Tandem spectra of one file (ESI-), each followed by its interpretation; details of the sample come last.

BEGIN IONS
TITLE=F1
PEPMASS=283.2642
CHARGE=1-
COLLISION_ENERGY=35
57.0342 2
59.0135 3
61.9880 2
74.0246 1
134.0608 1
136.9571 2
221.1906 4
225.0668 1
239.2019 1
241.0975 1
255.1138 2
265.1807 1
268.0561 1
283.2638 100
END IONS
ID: The ion is C18H35O2-. Retention time: 92 s.

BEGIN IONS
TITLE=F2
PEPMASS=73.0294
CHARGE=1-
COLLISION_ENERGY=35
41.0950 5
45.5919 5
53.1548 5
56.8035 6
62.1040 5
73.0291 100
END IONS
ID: The ion is C3H5O2-. This scan alone may not settle the call. Retention time: 92 s.

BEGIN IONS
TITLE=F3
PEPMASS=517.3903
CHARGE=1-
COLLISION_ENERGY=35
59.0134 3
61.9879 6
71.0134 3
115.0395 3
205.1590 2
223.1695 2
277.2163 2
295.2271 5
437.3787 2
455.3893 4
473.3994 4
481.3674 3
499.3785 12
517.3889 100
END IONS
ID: The ion is C32H53O5-. Retention time: 83 s.
Annotated peaks: 59.0134 = C2H3O2-; 71.0134 = C3H3O2-; 115.0395 = C5H7O3-; 205.1590 = C14H21O-; 223.1695 = C14H23O2-; 277.2163 = C18H29O2-; 295.2271 = C18H31O3-; 481.3674 = C32H49O3- (2 H2O lost); 517.3889 = C32H53O5- (precursor)

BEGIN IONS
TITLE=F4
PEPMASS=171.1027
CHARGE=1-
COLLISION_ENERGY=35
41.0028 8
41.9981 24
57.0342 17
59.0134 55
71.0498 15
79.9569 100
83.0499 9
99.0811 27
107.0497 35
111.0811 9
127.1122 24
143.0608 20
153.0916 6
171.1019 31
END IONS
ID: The ion is C9H15O3-. Retention time: 85 s.
Annotated peaks: 41.0028 = C2HO-; 57.0342 = C3H5O-; 59.0134 = C2H3O2-; 71.0498 = C4H7O-; 83.0499 = C5H7O- (C4H8O2 lost); 99.0811 = C6H11O- (C3H4O2 lost); 107.0497 = C7H7O- (C2H8O2 lost); 111.0811 = C7H11O- (C2H4O2 lost); 127.1122 = C8H15O- (CO2 lost); 153.0916 = C9H13O2- (H2O lost); 171.1019 = C9H15O3- (precursor)

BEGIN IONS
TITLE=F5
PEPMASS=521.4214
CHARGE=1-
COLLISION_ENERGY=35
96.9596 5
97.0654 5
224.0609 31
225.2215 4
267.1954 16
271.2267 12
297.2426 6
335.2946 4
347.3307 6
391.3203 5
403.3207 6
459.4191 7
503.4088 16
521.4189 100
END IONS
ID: C32H57O5-; most likely C32H58O5 as [M-H]-. No structure assigned. Retention time: 79 s.
Annotated peaks: 97.0654 = C6H9O-; 225.2215 = C15H29O-; 267.1954 = C16H27O3-; 271.2267 = C16H31O3-; 297.2426 = C18H33O3-; 335.2946 = C22H39O2-; 347.3307 = C24H43O-; 391.3203 = C25H43O3-; 403.3207 = C26H43O3-; 459.4191 = C31H55O2- (CH2O3 lost); 503.4088 = C32H55O4- (H2O lost); 521.4189 = C32H57O5- (precursor)

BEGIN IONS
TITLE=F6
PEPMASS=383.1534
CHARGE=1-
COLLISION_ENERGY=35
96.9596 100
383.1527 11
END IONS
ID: C19H27O6S-; most likely C19H28O6S as [M-H]-. No structure assigned. Retention time: 77 s.
Structure candidates for C19H28O6S [M-H]-, most likely first: 3beta-sulfooxy-16alpha-hydroxy-androst-5-en-17-one, CC12CCC3C(CC=C4CC(OS(=O)(=O)O)CCC43C)C1CC(O)C2=O: 40%; CC12CCC3C(C(O)C=C4CC(OS(=O)(=O)O)CCC43C)C1CCC2=O: 5%; CC12CCC3C(CC=C4CC(O)CCC43C)C1CC(OS(=O)(=O)O)C2=O: 3%; other: 52%
Annotated peaks: 96.9596 = HO4S-; 383.1527 = C19H27O6S- (precursor)

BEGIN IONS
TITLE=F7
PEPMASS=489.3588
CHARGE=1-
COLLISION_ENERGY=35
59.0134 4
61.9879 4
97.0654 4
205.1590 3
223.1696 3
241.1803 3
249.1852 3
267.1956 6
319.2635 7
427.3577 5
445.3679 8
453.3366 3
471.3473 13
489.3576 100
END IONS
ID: The ion is C30H49O5-. Retention time: 85 s.
Annotated peaks: 59.0134 = C2H3O2-; 97.0654 = C6H9O-; 205.1590 = C14H21O-; 223.1696 = C14H23O2-; 241.1803 = C14H25O3-; 249.1852 = C16H25O2-; 267.1956 = C16H27O3-; 319.2635 = C21H35O2-; 489.3576 = C30H49O5- (precursor)

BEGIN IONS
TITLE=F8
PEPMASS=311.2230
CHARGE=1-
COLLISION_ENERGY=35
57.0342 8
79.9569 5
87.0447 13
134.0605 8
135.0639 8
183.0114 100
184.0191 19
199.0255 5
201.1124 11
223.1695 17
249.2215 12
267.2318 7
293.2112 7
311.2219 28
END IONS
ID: C18H31O4-; most likely C18H32O4 as [M-H]-. No structure assigned. The spectrum may be mixed. Retention time: 84 s.

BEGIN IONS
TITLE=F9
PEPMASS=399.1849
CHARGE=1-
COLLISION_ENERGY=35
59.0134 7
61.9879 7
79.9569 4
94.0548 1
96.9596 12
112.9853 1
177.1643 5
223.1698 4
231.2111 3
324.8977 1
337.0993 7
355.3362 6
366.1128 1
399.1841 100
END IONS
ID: Tentative composition C20H31O6S-. This scan alone may not settle the call. Retention time: 91 s.
Annotated peaks: 59.0134 = C2H3O2-; 96.9596 = HO4S-; 177.1643 = C13H21-; 223.1698 = C14H23O2-; 231.2111 = C17H27-; 399.1841 = C20H31O6S- (precursor)

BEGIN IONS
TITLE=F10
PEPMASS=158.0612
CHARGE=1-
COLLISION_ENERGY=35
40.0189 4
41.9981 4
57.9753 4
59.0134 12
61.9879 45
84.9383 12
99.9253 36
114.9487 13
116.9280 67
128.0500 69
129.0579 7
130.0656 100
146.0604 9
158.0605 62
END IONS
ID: The ion is C10H8NO-. Retention time: 75 s.

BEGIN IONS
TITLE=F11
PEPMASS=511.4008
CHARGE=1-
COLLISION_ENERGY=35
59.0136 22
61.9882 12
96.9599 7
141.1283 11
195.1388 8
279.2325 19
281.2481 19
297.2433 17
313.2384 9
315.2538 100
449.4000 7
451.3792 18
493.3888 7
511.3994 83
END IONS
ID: Tentative composition C30H55O6-. Retention time: 83 s.

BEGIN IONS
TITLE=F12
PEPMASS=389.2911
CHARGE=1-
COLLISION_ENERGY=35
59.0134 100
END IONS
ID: The ion is C21H41O6-. This scan alone may not settle the call. Retention time: 73 s.
Annotated peaks: 59.0134 = C2H3O2-

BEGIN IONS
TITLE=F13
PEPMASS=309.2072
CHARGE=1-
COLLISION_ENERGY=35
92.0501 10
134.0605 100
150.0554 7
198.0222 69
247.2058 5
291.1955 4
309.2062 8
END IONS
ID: C18H29O4-; most likely C18H30O4 as [M-H]-. No structure assigned. Much of the strong signal is not assigned to this ion. Retention time: 95 s.

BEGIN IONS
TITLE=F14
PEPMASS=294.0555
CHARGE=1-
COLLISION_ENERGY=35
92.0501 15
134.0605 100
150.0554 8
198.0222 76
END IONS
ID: [M-H]- of C12H13N3O4S; best candidate, uncertain: Acetyl-sulfamethoxazole, CC(=O)Nc1ccc(S(=O)(=O)Nc2cc(C)on2)cc1. Class: Benzene and substituted derivatives. Retention time: 81 s.
Structure candidates for C12H13N3O4S [M-H]-, most likely first: Acetyl-sulfamethoxazole, CC(=O)Nc1ccc(S(=O)(=O)Nc2cc(C)on2)cc1: 53%; other: 47%
Annotated peaks: 92.0501 = C6H6N-; 134.0605 = C8H8NO-; 150.0554 = C8H8NO2-; 198.0222 = C8H8NO3S- (C4H4N2O lost)

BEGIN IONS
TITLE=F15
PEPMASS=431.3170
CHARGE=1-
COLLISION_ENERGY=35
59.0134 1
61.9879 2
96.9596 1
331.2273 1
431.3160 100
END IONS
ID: Tentative composition C27H43O4-. This scan alone may not settle the call. Retention time: 86 s.

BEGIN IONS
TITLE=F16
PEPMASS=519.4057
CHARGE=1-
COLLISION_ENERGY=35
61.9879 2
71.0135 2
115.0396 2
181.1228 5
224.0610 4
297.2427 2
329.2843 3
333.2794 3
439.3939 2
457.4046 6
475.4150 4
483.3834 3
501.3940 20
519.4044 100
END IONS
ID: The ion is C32H55O5-. Retention time: 82 s.

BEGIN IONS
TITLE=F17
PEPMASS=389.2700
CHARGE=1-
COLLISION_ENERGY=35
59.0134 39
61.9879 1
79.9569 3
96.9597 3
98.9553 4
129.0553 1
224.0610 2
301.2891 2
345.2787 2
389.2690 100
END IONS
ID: Tentative composition C24H37O4-. Retention time: 95 s.
Annotated peaks: 59.0134 = C2H3O2-; 301.2891 = C22H37- (C2O4 lost); 389.2690 = C24H37O4- (precursor)

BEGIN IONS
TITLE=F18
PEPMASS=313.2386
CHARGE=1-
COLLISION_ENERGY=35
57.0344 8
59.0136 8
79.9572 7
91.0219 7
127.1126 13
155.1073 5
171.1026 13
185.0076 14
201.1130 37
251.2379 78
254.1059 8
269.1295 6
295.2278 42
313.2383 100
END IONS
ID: C18H33O4-; most likely C18H34O4 as [M-H]-. No structure assigned. Retention time: 85 s.

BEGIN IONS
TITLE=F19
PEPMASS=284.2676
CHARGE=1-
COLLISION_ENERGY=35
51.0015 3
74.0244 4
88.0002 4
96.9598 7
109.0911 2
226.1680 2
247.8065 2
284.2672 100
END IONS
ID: Tentative composition C18H35O2-. What was isolated is the M+1 isotope of that ion. Retention time: 74 s.

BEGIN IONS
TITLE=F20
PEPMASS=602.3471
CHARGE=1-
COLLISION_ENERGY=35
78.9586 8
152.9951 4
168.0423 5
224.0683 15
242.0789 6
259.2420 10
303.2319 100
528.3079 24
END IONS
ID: Probably LPC 20:4, C28H50NO7P, as [M+CH3COO]-. Retention time: 72 s.
Annotated peaks: 78.9586 = O3P-; 168.0423 = C4H11NO4P-; 224.0683 = C7H15NO5P-; 242.0789 = C7H17NO6P-; 259.2420 = C19H31-; 303.2319 = C20H31O2-; 528.3079 = C27H47NO7P- (C3H6O2 lost)

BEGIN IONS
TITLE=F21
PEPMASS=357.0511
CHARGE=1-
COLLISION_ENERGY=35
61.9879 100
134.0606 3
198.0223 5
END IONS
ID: Tentative composition C12H13N4O7S-. Retention time: 81 s.
Annotated peaks: 198.0223 = C8H8NO3S-

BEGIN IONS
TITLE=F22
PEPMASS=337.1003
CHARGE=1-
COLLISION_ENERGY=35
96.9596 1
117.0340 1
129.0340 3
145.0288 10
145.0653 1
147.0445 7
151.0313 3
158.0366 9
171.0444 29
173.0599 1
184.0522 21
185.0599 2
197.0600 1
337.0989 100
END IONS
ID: Tentative composition C21H18ClO2-. Retention time: 78 s.
Annotated peaks: 129.0340 = C9H5O-; 145.0288 = C9H5O2-; 145.0653 = C10H9O-; 147.0445 = C9H7O2-; 151.0313 = C9H8Cl-; 158.0366 = C10H6O2-•; 171.0444 = C11H7O2-; 173.0599 = C11H9O2-; 184.0522 = C12H8O2-•; 185.0599 = C12H9O2-; 337.0989 = C21H18ClO2- (precursor)

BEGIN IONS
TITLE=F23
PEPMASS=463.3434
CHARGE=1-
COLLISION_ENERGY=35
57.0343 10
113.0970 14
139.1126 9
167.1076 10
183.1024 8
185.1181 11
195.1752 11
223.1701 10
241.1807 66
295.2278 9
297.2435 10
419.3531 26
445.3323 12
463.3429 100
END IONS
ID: C28H47O5-; most likely C28H48O5 as [M-H]-. No structure assigned. Retention time: 80 s.
Annotated peaks: 57.0343 = C3H5O-; 113.0970 = C7H13O-; 139.1126 = C9H15O-; 167.1076 = C10H15O2-; 183.1024 = C10H15O3-; 185.1181 = C10H17O3-; 195.1752 = C13H23O-; 223.1701 = C14H23O2-; 241.1807 = C14H25O3-; 463.3429 = C28H47O5- (precursor)

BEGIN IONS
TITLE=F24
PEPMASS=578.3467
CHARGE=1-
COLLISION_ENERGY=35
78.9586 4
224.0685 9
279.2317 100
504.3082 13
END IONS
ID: Tentative composition C28H53NO9P-. Class: Glycerophospholipids. Retention time: 72 s.
Annotated peaks: 224.0685 = C7H15NO5P-; 279.2317 = C18H31O2-; 504.3082 = C25H47NO7P- (C3H6O2 lost)

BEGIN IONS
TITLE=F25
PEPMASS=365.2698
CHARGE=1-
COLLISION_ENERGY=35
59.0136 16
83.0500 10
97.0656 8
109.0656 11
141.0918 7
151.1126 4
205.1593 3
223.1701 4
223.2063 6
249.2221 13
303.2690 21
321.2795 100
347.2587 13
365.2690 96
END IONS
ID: C22H37O4-; most likely C22H38O4 as [M-H]-. No structure assigned. Retention time: 82 s.

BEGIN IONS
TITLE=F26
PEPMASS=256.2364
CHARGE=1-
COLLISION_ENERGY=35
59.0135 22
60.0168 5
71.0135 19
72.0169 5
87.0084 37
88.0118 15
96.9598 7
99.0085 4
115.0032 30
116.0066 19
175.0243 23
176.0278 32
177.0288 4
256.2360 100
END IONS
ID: Tentative composition C16H31O2-. What was isolated is the M+1 isotope of that ion. Retention time: 73 s.

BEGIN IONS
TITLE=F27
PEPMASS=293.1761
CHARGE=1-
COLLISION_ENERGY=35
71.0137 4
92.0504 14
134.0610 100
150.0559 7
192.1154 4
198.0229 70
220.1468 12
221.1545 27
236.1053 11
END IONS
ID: Tentative composition C17H25O4-. Much of the strong signal is not assigned to this ion. Retention time: 82 s.

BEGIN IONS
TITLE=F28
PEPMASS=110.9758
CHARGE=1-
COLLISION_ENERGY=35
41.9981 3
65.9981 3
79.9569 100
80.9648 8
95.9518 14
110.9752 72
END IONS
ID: [M-H]- of CH4O4S, probably Methyl bisulfate, COS(=O)(=O)O. Retention time: 83 s.
Structure candidates for CH4O4S [M-H]-, most likely first: Methyl bisulfate, COS(=O)(=O)O: 81%; other: 19%
Annotated peaks: 80.9648 = HO3S- (CH2O lost); 110.9752 = CH3O4S- (precursor)

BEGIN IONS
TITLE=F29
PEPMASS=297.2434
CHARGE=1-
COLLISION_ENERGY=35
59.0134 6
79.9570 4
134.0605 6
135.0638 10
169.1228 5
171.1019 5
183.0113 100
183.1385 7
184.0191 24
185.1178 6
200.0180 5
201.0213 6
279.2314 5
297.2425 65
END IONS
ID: C18H33O3-; most likely C18H34O3 as [M-H]-. No structure assigned. Retention time: 73 s.

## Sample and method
Organism: Homo sapiens
Mass spectrometer: Thermo Orbitrap Fusion Lumos Tribrid
Treatment: CD19 CAR T cell therapy
Method: HILIC negative
Material: bone marrow serum
Time: day 28 after CAR T infusion
Clinical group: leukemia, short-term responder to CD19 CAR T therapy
This injection: sample source: Bone marrow serum
Study: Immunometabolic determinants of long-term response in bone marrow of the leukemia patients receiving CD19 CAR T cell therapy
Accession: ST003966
